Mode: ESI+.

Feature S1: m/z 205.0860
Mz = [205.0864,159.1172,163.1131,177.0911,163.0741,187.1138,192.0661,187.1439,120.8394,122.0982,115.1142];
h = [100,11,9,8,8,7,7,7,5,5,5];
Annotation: Tentative composition C12H13O3+. A better scan would help confirm this. Retention time: 14.8 min.

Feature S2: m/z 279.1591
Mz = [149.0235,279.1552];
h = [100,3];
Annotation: Ion C16H23O4+, likely [M+H]+ of C16H22O4; structure open. Likely class: Benzene and substituted derivatives. A better scan would help confirm this. Retention time: 13.9 min.
Candidates for C16H22O4 [M+H]+, with the chance of each: Dibutyl phthalate, CCCCOC(=O)c1ccccc1C(=O)OCCCC: 47%; Diisobutyl phthalate, CC(C)COC(=O)c1ccccc1C(=O)OCC(C)C: 5%; Octyl hydrogen phthalate, CCCCCCCCOC(=O)c1ccccc1C(=O)O: 5%; not listed: 43%
Assigned peaks: m/z 149.0235 C8H5O3+

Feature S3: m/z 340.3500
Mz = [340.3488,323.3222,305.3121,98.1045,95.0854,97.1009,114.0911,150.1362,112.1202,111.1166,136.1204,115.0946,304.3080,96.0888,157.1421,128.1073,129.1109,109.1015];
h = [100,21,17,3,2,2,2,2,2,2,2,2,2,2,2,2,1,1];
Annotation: Losses from the precursor: H2O + NH3 to 305.3121. Fragments with one fitting formula: 128.1073 C7H14NO+, 114.0911 C6H12NO+, 111.1166 C8H15+, 109.1015 C8H13+, 97.1009 C7H13+, 95.0854 C7H11+. Retention time: 13.9 min.

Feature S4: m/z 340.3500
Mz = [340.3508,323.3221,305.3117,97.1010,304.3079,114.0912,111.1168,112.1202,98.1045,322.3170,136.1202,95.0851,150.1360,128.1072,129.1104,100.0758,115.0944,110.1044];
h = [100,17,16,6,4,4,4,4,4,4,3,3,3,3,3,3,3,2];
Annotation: Fragments with one fitting formula: 128.1072 C7H14NO+, 114.0912 C6H12NO+, 111.1168 C8H15+, 100.0758 C5H10NO+, 97.1010 C7H13+, 95.0851 C7H11+. Retention time: 13.7 min.

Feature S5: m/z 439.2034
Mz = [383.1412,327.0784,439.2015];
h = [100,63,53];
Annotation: Ion C26H32O4P+, likely [M+H]+ of C26H31O4P; structure open. Retention time: 15.1 min.
Candidates for C26H31O4P [M+H]+, with the chance of each: bis(4-tert-butylphenyl) phenyl phosphate, CC(C)(C)c1ccc(OP(=O)(Oc2ccccc2)Oc2ccc(C(C)(C)C)cc2)cc1: 30%; bis(2-tert-butylphenyl) phenyl phosphate, CC(C)(C)c1ccccc1OP(=O)(Oc1ccccc1)Oc1ccccc1C(C)(C)C: 12%; (2,4-ditert-butylphenyl) diphenyl phosphate, CC(C)(C)c1ccc(OP(=O)(Oc2ccccc2)Oc2ccccc2)c(C(C)(C)C)c1: 3%; not listed: 55%
Assigned peaks: m/z 327.0784 C18H16O4P+; m/z 383.1412 C22H24O4P+; m/z 439.2015 precursor

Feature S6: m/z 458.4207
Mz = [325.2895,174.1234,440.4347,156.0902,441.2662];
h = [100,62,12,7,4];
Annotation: Composition C27H56NO4+; not identified further. A better scan would help confirm this. Retention time: 14.6 min.

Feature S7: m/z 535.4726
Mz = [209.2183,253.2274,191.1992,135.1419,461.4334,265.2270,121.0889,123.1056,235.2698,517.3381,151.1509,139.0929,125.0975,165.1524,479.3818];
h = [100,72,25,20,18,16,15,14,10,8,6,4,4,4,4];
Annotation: Composition C34H63O4+; not identified further. A better scan would help confirm this. Retention time: 13.6 min.

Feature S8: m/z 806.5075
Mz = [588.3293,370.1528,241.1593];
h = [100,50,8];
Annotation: Ion C48H69N3NaO6+, likely [M+Na]+ of C48H69N3O6; structure open. Likely class: Benzene and substituted derivatives. A better scan would help confirm this. Retention time: 14.4 min.
Candidates for C48H69N3O6 [M+Na]+, with the chance of each: Irganox 3114, CC(C)(C)c1cc(Cn2c(=O)n(Cc3cc(C(C)(C)C)c(O)c(C(C)(C)C)c3)c(=O)n(Cc3cc(C(C)(C)C)c(O)c(C(C)(C)C)c3)c2=O)cc(C(C)(C)C)c1O: 30%; not listed: 70%
Assigned peaks: m/z 241.1593 C17H21O+; m/z 370.1528 C21H21N3NaO2+; m/z 588.3293 C34H47NNaO6+

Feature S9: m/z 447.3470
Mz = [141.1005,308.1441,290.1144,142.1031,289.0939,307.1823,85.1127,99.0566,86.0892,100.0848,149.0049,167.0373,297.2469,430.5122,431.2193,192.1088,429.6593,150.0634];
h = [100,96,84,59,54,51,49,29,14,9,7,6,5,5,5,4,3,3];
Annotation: Tentative composition C28H47O4+. A better scan would help confirm this. Some main peaks are unassigned, so the spectrum may be mixed. Retention time: 14.7 min.

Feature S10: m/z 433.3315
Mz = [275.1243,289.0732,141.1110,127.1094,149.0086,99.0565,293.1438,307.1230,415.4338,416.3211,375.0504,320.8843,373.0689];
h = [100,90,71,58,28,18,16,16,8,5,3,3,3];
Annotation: Composition C27H45O4+; not identified further. A better scan would help confirm this. Some main peaks are unassigned, so the spectrum may be mixed. Retention time: 14.9 min.

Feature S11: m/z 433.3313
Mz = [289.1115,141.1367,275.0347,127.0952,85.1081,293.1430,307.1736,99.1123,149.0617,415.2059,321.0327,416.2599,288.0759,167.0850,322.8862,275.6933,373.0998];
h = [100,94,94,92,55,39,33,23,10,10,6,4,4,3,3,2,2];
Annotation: Composition C27H45O4+; not identified further. A better scan would help confirm this. Some main peaks are unassigned, so the spectrum may be mixed. Retention time: 14.1 min.

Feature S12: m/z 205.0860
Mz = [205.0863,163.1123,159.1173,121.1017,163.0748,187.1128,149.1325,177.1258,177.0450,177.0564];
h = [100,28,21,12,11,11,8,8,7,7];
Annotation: Tentative composition C12H13O3+. A better scan would help confirm this. Retention time: 14.2 min.

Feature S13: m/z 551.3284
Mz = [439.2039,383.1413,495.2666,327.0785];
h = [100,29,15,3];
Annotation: Tentatively bis(2,4-ditert-butylphenyl) phenyl phosphate, CC(C)(C)c1ccc(OP(=O)(Oc2ccccc2)Oc2ccc(C(C)(C)C)cc2C(C)(C)C)c(C(C)(C)C)c1 (C34H47O4P, [M+H]+). Likely class: Organic phosphoric acids and derivatives. Retention time: 15.1 min.
Candidates for C34H47O4P [M+H]+, with the chance of each: bis(2,4-ditert-butylphenyl) phenyl phosphate, CC(C)(C)c1ccc(OP(=O)(Oc2ccccc2)Oc2ccc(C(C)(C)C)cc2C(C)(C)C)c(C(C)(C)C)c1: 55%; not listed: 45%
Assigned peaks: m/z 383.1413 C22H24O4P+; m/z 439.2039 C26H32O4P+; m/z 495.2666 C30H40O4P+

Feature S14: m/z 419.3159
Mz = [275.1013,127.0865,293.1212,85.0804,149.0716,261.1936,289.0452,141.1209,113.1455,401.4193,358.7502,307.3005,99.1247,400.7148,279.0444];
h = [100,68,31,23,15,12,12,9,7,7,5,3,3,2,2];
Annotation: Tentative composition C26H43O4+. A better scan would help confirm this. Some main peaks are unassigned, so the spectrum may be mixed. Retention time: 13.6 min.

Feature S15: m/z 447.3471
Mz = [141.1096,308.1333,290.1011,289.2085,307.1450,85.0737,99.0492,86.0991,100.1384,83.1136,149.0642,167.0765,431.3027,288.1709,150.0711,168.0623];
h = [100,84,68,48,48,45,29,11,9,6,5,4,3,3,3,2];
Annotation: Tentative composition C28H47O4+. A better scan would help confirm this. Some main peaks are unassigned, so the spectrum may be mixed. Retention time: 14.9 min.

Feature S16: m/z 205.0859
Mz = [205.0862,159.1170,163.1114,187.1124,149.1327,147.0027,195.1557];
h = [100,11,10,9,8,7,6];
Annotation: Tentative composition C12H13O3+. A better scan would help confirm this. Retention time: 15.0 min.

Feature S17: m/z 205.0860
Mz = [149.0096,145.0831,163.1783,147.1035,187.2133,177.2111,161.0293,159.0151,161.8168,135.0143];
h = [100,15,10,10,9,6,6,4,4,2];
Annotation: Tentative composition C12H13O3+. A better scan would help confirm this. Some main peaks are unassigned, so the spectrum may be mixed. Retention time: 14.2 min.

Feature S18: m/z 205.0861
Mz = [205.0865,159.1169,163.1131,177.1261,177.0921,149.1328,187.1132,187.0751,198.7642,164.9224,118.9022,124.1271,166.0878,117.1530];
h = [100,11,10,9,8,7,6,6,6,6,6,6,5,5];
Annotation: Tentative composition C12H13O3+. A better scan would help confirm this. Retention time: 14.5 min.

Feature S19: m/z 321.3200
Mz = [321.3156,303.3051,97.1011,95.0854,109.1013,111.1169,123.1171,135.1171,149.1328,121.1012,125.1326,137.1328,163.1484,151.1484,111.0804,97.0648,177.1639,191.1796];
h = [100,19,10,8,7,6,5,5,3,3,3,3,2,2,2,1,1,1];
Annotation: Fragments with one fitting formula: 121.1012 C9H13+, 111.1169 C8H15+, 111.0804 C7H11O+, 109.1013 C8H13+, 97.1011 C7H13+, 97.0648 C6H9O+, 95.0854 C7H11+. Retention time: 14.0 min.

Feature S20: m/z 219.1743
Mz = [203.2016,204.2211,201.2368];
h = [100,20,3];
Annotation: Tentative composition C15H23O+. A better scan would help confirm this. Some main peaks are unassigned, so the spectrum may be mixed. Retention time: 14.3 min.

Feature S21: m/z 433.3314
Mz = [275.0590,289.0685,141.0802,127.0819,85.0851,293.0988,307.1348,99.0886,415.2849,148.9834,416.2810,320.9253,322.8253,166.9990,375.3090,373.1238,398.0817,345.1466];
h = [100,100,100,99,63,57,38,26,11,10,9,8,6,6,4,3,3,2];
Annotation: Tentative composition C27H45O4+. A better scan would help confirm this. Some main peaks are unassigned, so the spectrum may be mixed. Retention time: 14.0 min.

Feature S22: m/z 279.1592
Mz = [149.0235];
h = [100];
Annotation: Ion C16H23O4+, likely [M+H]+ of C16H22O4; structure open. Likely class: Benzene and substituted derivatives. Retention time: 14.3 min.
Candidates for C16H22O4 [M+H]+, with the chance of each: Dibutyl phthalate, CCCCOC(=O)c1ccccc1C(=O)OCCCC: 35%; Diisobutyl phthalate, CC(C)COC(=O)c1ccccc1C(=O)OCC(C)C: 8%; Octyl hydrogen phthalate, CCCCCCCCOC(=O)c1ccccc1C(=O)O: 6%; not listed: 51%
Assigned peaks: m/z 149.0235 C8H5O3+

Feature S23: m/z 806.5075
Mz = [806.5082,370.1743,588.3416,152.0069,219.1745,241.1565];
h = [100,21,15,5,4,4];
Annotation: Tentatively CC(C)Cc1cc(Cn2c(=O)n(Cc3cc(CC(C)C)c(O)c(C(C)(C)C)c3)c(=O)n(Cc3cc(CC(C)C)c(O)c(C(C)(C)C)c3)c2=O)cc(C(C)(C)C)c1O or a related isomer (C48H69N3O6, [M+Na]+). Retention time: 14.4 min.
Candidates for C48H69N3O6 [M+Na]+, with the chance of each: Irganox 3114, CC(C)(C)c1cc(Cn2c(=O)n(Cc3cc(C(C)(C)C)c(O)c(C(C)(C)C)c3)c(=O)n(Cc3cc(C(C)(C)C)c(O)c(C(C)(C)C)c3)c2=O)cc(C(C)(C)C)c1O: 30%; CC(C)Cc1cc(Cn2c(=O)n(Cc3cc(CC(C)C)c(O)c(C(C)(C)C)c3)c(=O)n(Cc3cc(CC(C)C)c(O)c(C(C)(C)C)c3)c2=O)cc(C(C)(C)C)c1O: 3%; not listed: 67%
Assigned peaks: m/z 152.0069 C3H3N3NaO3+; m/z 219.1745 C15H23O+; m/z 241.1565 C15H22NaO+; m/z 370.1743 C18H25N3NaO4+; m/z 588.3416 C33H47N3NaO5+; m/z 806.5082 precursor

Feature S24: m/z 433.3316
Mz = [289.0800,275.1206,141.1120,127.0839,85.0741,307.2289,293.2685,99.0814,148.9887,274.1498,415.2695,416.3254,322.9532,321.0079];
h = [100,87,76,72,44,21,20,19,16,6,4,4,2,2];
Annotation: Tentative composition C27H45O4+. A better scan would help confirm this. Some main peaks are unassigned, so the spectrum may be mixed. Retention time: 14.5 min.

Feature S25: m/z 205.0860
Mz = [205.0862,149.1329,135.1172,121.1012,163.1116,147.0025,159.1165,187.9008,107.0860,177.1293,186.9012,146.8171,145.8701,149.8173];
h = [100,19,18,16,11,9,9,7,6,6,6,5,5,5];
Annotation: Composition C12H13O3+; not identified further. A better scan would help confirm this. Retention time: 14.0 min.

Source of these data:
MS platform: LTQ Velos ETD
Sample: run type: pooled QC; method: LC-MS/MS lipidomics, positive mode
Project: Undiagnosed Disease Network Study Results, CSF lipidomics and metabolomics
